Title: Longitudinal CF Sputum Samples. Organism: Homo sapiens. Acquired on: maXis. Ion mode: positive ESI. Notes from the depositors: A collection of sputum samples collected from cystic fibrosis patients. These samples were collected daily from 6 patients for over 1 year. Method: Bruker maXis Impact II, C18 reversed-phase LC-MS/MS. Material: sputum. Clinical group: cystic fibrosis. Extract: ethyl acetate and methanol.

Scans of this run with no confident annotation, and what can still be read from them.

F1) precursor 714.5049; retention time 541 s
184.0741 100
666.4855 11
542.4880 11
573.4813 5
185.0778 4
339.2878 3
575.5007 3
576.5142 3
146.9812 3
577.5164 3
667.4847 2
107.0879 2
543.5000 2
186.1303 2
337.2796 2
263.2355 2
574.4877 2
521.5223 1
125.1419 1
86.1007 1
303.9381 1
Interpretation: Composition C39H73NO8P+; not identified further. Likely class: Glycerophospholipids. This scan alone may not settle the call. Estimated probability 0.93.
Annotated peaks: 666.4855: C38H69NO6P+ loss of CH4O2

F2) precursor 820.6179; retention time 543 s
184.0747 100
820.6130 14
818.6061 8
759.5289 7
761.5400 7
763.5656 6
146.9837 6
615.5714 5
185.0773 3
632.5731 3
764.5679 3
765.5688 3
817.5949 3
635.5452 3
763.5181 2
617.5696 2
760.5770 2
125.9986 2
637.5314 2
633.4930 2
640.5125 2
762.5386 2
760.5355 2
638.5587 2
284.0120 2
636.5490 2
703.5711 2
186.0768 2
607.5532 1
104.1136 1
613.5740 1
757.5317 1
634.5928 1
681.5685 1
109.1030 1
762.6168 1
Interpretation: Composition C48H87NO7P+; not identified further. This scan alone may not settle the call.

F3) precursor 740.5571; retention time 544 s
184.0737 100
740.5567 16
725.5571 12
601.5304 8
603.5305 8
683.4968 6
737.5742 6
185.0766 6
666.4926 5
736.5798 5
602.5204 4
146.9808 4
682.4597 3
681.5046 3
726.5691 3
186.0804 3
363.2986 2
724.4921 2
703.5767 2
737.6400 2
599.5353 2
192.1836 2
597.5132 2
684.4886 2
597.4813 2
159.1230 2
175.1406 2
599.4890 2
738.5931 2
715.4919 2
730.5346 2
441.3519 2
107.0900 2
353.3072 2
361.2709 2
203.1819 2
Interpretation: Likely the lipid PC O-34:4 (C42H78NO7P, [M+H]+). Estimated probability 0.75.
Annotated peaks: 601.5304: C36H74O4P+ loss of C6H5NO3 | 740.5567: C42H79NO7P+ (precursor)

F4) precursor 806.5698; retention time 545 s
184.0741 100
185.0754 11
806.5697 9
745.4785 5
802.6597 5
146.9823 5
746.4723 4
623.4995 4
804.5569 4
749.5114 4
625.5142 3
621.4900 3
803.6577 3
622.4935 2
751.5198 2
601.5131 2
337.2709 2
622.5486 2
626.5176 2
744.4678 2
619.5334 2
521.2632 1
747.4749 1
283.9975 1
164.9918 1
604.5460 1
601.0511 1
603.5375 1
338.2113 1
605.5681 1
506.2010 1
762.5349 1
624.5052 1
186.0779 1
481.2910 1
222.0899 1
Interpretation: Likely the lipid PC 38:6 (C46H80NO8P, [M+H]+). Estimated probability 0.75.
Annotated peaks: 623.4995: C34H72O7P+ loss of C12H9NO | 806.5697: C46H81NO8P+ (precursor)

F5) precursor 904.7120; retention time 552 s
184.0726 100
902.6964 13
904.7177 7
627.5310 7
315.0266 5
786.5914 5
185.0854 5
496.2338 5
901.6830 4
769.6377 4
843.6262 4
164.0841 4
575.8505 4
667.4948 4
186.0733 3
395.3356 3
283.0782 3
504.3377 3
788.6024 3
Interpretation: Ion C54H99NO7P+, likely [M+H]+ of C54H98NO7P; structure open. Estimated probability 0.87.

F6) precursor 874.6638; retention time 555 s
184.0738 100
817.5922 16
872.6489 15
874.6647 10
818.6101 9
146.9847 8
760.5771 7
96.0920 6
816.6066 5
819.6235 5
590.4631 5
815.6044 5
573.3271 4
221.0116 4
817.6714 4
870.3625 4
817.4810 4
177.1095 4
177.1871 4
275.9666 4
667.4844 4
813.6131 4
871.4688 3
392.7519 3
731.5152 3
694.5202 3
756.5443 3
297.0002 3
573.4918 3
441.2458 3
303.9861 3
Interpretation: Tentatively the lipid PC O-44:7 (C52H92NO7P, [M+H]+). Estimated probability 0.58.
Annotated peaks: 146.9847: C4H4O4P+ | 818.6101: C48H85NO7P+ loss of C4H8 | 819.6235: C49H88O7P+ loss of C3H5N | 874.6647: C52H93NO7P+ (precursor)

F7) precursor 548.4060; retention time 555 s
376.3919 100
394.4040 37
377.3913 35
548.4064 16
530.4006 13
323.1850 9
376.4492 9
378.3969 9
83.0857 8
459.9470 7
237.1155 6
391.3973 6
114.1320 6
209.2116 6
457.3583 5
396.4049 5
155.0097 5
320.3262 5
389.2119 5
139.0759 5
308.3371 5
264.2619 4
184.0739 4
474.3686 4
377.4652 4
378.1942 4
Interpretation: Ion formula probably C29H59NO6P+. This scan alone may not settle the call.

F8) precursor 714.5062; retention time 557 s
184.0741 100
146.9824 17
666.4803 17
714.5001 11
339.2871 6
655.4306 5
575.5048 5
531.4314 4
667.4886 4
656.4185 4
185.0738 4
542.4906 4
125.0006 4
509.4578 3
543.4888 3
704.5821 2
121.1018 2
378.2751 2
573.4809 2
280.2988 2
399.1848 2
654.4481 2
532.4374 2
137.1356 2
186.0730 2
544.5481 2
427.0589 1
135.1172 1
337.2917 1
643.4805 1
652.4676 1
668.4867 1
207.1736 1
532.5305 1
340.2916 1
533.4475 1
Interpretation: Ion formula probably C39H73NO8P+.
Annotated peaks: 575.5048: C37H67O4+ loss of C2H6NO4P | 714.5001: C39H73NO8P+ (precursor)

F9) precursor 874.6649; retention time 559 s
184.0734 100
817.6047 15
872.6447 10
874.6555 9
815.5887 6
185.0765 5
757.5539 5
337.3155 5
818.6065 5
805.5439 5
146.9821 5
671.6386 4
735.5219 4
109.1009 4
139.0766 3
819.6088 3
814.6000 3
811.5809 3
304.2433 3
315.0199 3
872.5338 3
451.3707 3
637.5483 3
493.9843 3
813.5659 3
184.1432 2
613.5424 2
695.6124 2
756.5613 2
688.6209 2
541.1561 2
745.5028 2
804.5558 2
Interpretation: Likely the lipid PC O-44:7 (C52H92NO7P, [M+H]+). This scan alone may not settle the call. Estimated probability 0.79.
Annotated peaks: 757.5539: C46H78O6P+ loss of C6H15NO

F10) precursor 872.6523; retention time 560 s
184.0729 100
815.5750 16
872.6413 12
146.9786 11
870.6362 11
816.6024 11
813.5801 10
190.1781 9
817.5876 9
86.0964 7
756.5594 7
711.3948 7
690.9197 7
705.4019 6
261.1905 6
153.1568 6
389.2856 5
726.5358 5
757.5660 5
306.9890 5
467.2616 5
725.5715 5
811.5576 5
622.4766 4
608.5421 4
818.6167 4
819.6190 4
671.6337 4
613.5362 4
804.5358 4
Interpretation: Ion formula probably C52H91NO7P+. Estimated probability 0.58.
Annotated peaks: 86.0964: C5H12N+ | 389.2856: C28H37O+ | 608.5421: C41H70NO2+ | 757.5660: C50H78O3P+ loss of C2H13NO4 | 813.5801: C49H82O7P+ loss of C3H9N

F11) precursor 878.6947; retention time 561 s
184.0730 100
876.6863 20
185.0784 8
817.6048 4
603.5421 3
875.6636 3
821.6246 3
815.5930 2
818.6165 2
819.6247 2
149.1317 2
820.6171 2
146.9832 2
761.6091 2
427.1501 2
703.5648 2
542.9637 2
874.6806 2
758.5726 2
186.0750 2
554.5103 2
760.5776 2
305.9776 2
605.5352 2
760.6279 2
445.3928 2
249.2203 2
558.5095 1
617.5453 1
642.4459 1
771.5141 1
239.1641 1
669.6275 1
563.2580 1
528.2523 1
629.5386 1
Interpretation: Ion C52H97NO7P+, likely [M+H]+ of C52H96NO7P; structure open. Estimated probability 0.83.

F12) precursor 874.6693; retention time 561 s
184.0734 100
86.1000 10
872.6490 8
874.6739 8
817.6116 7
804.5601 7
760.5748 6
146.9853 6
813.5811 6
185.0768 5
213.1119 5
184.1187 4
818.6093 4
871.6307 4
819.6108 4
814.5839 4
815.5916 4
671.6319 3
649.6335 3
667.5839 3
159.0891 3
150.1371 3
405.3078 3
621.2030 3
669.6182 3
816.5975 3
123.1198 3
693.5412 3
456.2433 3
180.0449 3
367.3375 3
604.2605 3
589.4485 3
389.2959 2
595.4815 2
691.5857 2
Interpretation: Likely the lipid PC O-44:7 (C52H92NO7P, [M+H]+). This scan alone may not settle the call. Estimated probability 0.78.
Annotated peaks: 146.9853: C4H4O4P+ | 213.1119: C11H17O4+ | 817.6116: C49H86O7P+ loss of C3H7N | 818.6093: C48H85NO7P+ loss of C4H8 | 874.6739: C52H93NO7P+ (precursor)

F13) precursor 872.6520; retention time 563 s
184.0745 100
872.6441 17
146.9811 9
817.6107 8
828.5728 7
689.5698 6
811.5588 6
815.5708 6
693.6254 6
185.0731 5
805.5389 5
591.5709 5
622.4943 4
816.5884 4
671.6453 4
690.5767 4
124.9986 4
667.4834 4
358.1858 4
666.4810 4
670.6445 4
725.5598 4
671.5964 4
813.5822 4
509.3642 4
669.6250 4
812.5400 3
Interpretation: Tentatively the lipid PC O-44:8 (C52H90NO7P, [M+H]+). This scan alone may not settle the call. Estimated probability 0.69.
Annotated peaks: 591.5709: C39H75O3+ | 667.4834: C42H68O4P+ | 816.5884: C48H83NO7P+ loss of C4H8 | 817.6107: C49H86O7P+ loss of C3H5N | 872.6441: C52H91NO7P+ (precursor)

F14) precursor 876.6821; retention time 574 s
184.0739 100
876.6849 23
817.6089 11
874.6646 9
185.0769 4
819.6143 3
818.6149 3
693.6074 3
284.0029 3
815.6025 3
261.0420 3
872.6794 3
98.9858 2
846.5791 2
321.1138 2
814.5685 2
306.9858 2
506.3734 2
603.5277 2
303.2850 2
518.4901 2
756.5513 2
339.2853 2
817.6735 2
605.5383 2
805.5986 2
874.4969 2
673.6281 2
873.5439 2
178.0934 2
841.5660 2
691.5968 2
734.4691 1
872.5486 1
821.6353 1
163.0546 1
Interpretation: Ion C52H95NO7P+, likely [M+H]+ of C52H94NO7P; structure open. Estimated probability 0.83.
Annotated peaks: 817.6089: C49H86O7P+ loss of C3H9N | 876.6849: C52H95NO7P+ (precursor)

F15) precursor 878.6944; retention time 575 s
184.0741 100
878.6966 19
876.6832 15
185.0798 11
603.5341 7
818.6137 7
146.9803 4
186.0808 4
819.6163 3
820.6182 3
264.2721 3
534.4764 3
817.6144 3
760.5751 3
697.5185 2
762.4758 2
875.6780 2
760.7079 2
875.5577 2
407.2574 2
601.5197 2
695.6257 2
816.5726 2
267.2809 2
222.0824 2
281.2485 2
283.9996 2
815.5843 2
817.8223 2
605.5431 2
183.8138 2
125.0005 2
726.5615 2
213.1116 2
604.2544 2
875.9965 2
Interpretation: Ion C52H97NO7P+, likely [M+H]+ of C52H96NO7P; structure open. Estimated probability 0.81.
Annotated peaks: 603.5341: C39H71O4+ | 878.6966: C52H97NO7P+ (precursor)
